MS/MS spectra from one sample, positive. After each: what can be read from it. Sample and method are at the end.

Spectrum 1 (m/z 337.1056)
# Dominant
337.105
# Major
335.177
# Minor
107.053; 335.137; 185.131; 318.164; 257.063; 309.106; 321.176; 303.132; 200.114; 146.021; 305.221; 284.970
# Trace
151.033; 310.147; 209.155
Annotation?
Ion formula probably C18H18NaO5+. This ion alone may not settle the call. RT 190 s.

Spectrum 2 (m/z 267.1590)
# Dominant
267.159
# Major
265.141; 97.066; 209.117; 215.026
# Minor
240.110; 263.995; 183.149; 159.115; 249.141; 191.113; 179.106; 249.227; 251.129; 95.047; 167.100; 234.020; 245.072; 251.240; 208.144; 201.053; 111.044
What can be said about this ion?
Ion formula probably C15H23O4+. RT 190 s.

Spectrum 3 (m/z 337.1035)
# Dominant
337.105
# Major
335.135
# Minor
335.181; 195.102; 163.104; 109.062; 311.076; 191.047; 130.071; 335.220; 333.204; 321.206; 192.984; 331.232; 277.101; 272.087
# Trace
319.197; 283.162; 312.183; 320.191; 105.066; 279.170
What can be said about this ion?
Ion formula probably C18H18NaO5+. This ion alone may not settle the call. RT 192 s.

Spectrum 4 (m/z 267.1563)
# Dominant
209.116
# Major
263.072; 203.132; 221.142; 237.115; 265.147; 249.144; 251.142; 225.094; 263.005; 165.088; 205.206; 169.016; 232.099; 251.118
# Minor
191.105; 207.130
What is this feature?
Ion formula C15H23O4+; adduct and structure open. This scan alone may not settle the call. RT 192 s.

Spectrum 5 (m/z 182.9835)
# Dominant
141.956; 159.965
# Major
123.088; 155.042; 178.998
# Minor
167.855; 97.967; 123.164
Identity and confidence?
Reads as inorganic or metal-containing ion. RT 192 s.

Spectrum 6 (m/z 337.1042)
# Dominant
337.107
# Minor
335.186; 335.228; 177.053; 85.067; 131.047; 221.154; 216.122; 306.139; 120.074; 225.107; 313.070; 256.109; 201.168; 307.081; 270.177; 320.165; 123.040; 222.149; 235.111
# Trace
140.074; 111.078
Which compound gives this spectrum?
Ion formula C18H18NaO5+; adduct and structure open. This ion alone may not settle the call. RT 193 s.

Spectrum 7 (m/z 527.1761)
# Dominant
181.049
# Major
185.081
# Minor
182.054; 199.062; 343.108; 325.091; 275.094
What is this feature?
[M+H]+ of C24H30O13; a weak lead is COc1cc(C(=O)OCC2OC(Oc3cc(OC)c(OC)c(OC)c3)C(O)C(O)C2O)cc(OC)c1O or something close to it. Class: Tannins. RT 197 s.
Assigned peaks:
- m/z 181.049 C9H9O4+
- m/z 185.081 C9H13O4+
- m/z 325.091 C15H17O8+
Ranked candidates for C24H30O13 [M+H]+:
- COc1cc(C(=O)OCC2OC(Oc3cc(OC)c(OC)c(OC)c3)C(O)C(O)C2O)cc(OC)c1O, p=0.12
- COc1cc(OC)c(OC2OC(COC(=O)c3cc(OC)c(O)c(OC)c3)C(O)C(O)C2O)c(OC)c1 (in silico), p=0.04
- none of these, p=0.84

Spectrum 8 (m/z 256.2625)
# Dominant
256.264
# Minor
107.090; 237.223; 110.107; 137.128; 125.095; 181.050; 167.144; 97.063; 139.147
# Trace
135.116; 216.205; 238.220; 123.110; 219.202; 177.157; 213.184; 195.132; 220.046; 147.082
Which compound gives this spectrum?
Low-mass fragments fit 139.147 C10H19+. RT 198 s.

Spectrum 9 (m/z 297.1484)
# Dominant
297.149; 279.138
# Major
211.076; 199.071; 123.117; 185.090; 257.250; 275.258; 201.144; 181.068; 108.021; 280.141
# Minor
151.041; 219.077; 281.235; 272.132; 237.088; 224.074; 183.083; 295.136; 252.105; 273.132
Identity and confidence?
Ion formula probably C19H21O3+. Much of the strong signal is not assigned to this ion. RT 199 s.

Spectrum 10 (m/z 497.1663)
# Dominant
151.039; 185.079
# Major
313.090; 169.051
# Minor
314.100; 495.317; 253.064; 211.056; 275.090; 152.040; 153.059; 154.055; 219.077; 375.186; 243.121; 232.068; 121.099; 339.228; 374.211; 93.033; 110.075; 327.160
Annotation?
[M+H]+ of C23H28O12; a weak lead is COc1cc(C(=O)OCC2OC(Oc3cc(OC)c(OC)c(OC)c3)C(O)C(O)C2O)ccc1O or something close to it. RT 199 s.
Assigned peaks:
- m/z 93.033 C6H5O+
- m/z 151.039 C8H7O3+
- m/z 185.079 C9H13O4+
- m/z 243.121 C12H19O5+
- m/z 275.090 C15H15O5+
- m/z 313.090 C14H17O8+ loss of C9H12O4
- m/z 327.160 C20H23O4+ loss of C3H6O8
Ranked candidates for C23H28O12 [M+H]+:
- COc1cc(C(=O)OCC2OC(Oc3cc(OC)c(OC)c(OC)c3)C(O)C(O)C2O)ccc1O, p=0.44
- none of these, p=0.56

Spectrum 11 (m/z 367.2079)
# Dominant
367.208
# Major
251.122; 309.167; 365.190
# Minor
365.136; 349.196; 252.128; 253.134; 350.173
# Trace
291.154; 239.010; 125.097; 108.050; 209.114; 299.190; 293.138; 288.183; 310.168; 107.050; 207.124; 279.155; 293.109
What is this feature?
Ion formula probably C18H32NaO6+. This scan alone may not settle the call. RT 201 s.

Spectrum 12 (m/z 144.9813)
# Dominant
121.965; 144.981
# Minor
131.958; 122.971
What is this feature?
Ion formula probably C2H7ClO3P+. This scan alone may not settle the call. Much of the strong signal is not assigned to this ion. RT 202 s.

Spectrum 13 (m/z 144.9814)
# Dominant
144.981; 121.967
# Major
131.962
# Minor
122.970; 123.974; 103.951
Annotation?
Reads as inorganic or metal-containing ion. RT 203 s.

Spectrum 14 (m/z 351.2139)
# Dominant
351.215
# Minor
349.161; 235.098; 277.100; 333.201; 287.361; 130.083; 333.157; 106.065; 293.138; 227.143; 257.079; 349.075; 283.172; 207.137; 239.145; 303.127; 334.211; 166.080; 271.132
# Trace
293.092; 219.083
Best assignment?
Ion formula probably C20H31O5+. This scan alone may not settle the call. RT 204 s.

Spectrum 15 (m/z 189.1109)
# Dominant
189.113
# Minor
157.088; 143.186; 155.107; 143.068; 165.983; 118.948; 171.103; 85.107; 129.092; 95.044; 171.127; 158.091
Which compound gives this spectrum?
Ion formula probably C9H17O4+. This scan alone may not settle the call. RT 205 s.

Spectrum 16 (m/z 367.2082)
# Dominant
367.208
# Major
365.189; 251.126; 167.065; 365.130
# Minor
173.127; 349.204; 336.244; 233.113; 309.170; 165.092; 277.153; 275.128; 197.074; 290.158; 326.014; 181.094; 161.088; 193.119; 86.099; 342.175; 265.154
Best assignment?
Ion formula probably C18H32NaO6+. This scan alone may not settle the call. RT 206 s.

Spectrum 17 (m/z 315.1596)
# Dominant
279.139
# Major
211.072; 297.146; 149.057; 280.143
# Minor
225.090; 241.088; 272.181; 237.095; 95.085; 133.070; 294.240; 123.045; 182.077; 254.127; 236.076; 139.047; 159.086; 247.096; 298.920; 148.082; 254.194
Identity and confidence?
C19H23O4+; most likely C19H22O4 as [M+H]+. No structure assigned. RT 206 s.
Assigned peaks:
- m/z 95.085 C7H11+
- m/z 123.045 C7H7O2+ loss of C12H16O2
- m/z 225.090 C15H13O2+ loss of C4H10O2
- m/z 247.096 C14H15O4+ loss of C5H8
- m/z 279.139 C19H19O2+ loss of 2 H2O
- m/z 297.146 C19H21O3+ loss of H2O

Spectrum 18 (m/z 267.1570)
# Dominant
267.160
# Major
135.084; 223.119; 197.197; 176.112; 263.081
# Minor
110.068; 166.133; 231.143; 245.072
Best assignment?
Ion formula probably C15H23O4+. This scan alone may not settle the call. Much of the strong signal is not assigned to this ion. RT 206 s.

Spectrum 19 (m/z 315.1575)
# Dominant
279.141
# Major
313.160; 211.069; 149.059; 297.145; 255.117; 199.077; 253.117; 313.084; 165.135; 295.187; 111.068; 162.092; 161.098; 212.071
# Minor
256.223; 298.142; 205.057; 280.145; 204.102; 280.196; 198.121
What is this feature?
Ion formula probably C19H23O4+. Much of the strong signal is not assigned to this ion. RT 207 s.

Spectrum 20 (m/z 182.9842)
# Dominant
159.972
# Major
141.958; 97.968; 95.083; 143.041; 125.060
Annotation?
Probably not a sample metabolite as such: iron adduct ion, FeC5H7N2O2+. RT 207 s.

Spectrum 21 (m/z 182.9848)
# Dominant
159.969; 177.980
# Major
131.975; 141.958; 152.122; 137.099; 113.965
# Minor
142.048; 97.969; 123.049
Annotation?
Reads as inorganic or metal-containing ion. RT 210 s.

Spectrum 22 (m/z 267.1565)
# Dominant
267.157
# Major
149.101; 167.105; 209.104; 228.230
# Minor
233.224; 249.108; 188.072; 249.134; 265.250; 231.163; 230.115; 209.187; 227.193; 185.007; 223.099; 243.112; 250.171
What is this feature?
Ion formula C15H23O4+; adduct and structure open. This scan alone may not settle the call. Much of the strong signal is not assigned to this ion. RT 210 s.

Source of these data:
Species: Homo sapiens
MS platform: maXis
Preparation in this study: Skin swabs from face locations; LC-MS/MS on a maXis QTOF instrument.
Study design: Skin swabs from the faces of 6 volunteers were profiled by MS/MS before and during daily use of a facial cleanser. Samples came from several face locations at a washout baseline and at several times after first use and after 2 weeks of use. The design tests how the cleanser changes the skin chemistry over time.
Sample: time: day 14, 84 hours after use; treatment: Colgate facial cleanser; material: facial skin swab
Dataset: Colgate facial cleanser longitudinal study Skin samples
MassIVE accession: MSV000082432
